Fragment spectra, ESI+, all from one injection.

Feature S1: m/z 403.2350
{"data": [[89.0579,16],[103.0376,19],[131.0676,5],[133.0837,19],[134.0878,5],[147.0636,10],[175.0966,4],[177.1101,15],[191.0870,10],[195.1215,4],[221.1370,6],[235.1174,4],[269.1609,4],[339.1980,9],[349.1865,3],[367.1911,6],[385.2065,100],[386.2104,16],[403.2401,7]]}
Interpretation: Probably not a sample metabolite as such: magnesium adduct ion, MgC14H36N4O6Na+. Estimated probability 0.73. Retention 163 s.

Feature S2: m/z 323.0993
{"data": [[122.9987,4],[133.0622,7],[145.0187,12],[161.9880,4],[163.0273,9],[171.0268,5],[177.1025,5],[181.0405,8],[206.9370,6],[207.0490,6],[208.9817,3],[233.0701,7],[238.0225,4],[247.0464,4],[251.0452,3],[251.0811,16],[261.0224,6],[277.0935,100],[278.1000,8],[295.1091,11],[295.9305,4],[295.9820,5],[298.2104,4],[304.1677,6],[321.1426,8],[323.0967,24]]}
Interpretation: Tentatively CC(C)(C)c1onc(OCP(=O)(O)O)c1CC(N)C(=O)O (C11H19N2O7P, [M+H]+). This scan alone may not settle the call. Estimated probability 0.66. Retention 133 s.
Possible structures for C11H19N2O7P [M+H]+ (probability): CC(C)(C)c1onc(OCP(=O)(O)O)c1CC(N)C(=O)O 0.66; not listed 0.34
Annotated peaks: 323.0967 C11H20N2O7P+ precursor; 277.0935 C10H18N2O5P+ (loss of CH2O2); 247.0464 C8H12N2O5P+ (loss of C3H8O2); 163.0273 C4H8N2O3P+

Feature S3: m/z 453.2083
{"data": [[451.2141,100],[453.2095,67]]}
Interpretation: Best ion formula, uncertain: C24H31F2O6+. This scan alone may not settle the call. Some main peaks are unassigned, so the spectrum may be mixed. Retention 167 s.

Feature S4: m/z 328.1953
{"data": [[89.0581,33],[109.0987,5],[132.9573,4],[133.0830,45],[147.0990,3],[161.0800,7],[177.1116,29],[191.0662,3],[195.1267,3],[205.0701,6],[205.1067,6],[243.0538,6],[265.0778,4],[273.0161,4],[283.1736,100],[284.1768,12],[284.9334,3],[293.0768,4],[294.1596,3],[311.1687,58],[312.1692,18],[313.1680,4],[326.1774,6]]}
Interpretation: Neutral losses: NH3 to 311.1687, CH3NO to 283.1736. Retention 162 s.

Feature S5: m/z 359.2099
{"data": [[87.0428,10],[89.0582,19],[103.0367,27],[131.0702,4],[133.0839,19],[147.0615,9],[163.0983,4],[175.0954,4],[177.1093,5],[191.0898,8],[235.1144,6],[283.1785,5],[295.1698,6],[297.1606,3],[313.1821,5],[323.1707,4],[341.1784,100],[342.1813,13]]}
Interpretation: Probably not a sample metabolite as such: magnesium adduct ion, MgC17H35O4S+. Estimated probability 0.81. Retention 155 s.

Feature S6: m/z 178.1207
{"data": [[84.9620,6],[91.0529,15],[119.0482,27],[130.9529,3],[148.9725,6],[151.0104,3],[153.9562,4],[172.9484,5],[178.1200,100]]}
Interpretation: Best ion formula, uncertain: C9H17NNaO+. This scan alone may not settle the call. Retention 106 s.

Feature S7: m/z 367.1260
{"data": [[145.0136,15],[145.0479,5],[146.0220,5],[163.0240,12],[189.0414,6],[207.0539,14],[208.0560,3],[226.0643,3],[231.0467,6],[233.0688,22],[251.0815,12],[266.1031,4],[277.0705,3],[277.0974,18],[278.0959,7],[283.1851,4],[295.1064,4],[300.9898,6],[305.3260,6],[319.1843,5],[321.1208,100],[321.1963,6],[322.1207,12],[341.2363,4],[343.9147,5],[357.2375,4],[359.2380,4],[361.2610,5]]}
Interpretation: Best ion formula, uncertain: C20H19N2O5+. This scan alone may not settle the call. Estimated probability 0.63. Retention 145 s.
Annotated peaks: 321.1208 C19H17N2O3+ (loss of CH2O2); 295.1064 C17H15N2O3+ (loss of C3H4O2); 277.0974 C17H13N2O2+ (loss of C3H6O3); 251.0815 C15H11N2O2+; 233.0688 C12H11NO4+•; 207.0539 C13H7N2O+; 145.0136 C5H5O5+

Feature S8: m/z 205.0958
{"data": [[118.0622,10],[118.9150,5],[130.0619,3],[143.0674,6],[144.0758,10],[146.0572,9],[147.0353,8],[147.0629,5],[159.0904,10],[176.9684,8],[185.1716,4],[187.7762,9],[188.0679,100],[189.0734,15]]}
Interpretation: Best ion formula, uncertain: C11H13N2O2+. This scan alone may not settle the call. Retention 128 s.

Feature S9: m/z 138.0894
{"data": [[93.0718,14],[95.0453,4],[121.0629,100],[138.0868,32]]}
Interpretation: Best ion formula, uncertain: C6H13NNaO+. Estimated probability 0.67. Retention 40 s.
Possible structures for C6H13NO [M+Na]+ (probability): 6-aminohexan-2-one, CC(=O)CCCCN 0.18; Diacetonamine, CC(=O)CC(C)(C)N 0.05; not listed 0.77
Annotated peaks: 121.0629 C6H10NaO+ (loss of NH3)

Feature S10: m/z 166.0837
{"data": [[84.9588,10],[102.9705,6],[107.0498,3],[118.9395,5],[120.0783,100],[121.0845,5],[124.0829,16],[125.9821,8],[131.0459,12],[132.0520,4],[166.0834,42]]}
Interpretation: Neutral losses: H2O + NH3 to 131.0459, CH2O2 to 120.0783. Retention 73 s.

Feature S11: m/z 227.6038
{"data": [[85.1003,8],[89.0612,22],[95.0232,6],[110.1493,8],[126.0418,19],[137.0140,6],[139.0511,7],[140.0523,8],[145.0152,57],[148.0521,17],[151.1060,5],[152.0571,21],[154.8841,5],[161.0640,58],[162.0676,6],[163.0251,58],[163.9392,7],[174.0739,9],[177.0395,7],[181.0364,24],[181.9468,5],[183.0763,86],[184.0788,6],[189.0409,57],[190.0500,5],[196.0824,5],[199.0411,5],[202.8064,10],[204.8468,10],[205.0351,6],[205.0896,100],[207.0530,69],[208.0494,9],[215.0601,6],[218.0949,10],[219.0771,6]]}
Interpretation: Unknown. Retention 167 s.

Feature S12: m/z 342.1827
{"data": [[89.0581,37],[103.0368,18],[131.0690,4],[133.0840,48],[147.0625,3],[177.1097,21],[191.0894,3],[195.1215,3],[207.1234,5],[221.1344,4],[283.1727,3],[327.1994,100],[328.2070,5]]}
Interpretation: Probably not a sample metabolite as such: magnesium adduct ion, MgC18H28N3S+. Estimated probability 0.64. Retention 156 s.

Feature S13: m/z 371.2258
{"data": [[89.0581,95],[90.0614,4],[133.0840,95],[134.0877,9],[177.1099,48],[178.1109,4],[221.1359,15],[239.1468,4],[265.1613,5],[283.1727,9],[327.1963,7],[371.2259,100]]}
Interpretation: Ion formula C16H35O9+; adduct and structure open. This scan alone may not settle the call. Some main peaks are unassigned, so the spectrum may be mixed. Retention 163 s.

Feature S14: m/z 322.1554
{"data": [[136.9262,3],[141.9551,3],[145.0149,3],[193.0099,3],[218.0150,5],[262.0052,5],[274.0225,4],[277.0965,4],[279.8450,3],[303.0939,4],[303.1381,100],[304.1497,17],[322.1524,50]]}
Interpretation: Best ion formula, uncertain: C19H20N3O2+. This scan alone may not settle the call. Retention 138 s.

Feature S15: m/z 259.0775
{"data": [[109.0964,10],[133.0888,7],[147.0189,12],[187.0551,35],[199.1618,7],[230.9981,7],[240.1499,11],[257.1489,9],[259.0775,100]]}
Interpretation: Best ion formula, uncertain: C8H15N6S2+. This scan alone may not settle the call. Retention 136 s.

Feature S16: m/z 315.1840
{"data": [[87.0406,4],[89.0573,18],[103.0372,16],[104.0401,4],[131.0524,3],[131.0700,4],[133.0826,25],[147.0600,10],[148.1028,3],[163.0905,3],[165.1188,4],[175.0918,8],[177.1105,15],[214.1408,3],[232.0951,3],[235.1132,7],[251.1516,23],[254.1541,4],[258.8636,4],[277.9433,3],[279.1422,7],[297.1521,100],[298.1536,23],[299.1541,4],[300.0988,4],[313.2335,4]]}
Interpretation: Probably not a sample metabolite as such: magnesium adduct ion, MgC15H31O3S+. Estimated probability 0.50. Retention 148 s.

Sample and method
Sample origin: Homo sapiens
MS platform: maXis
Study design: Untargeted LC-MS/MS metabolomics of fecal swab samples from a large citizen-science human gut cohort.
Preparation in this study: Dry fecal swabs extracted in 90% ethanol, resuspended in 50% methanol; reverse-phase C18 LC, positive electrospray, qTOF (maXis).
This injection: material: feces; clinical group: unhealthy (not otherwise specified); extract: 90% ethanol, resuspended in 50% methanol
Title: AmericanGut3K dataset
Keywords: Fecal
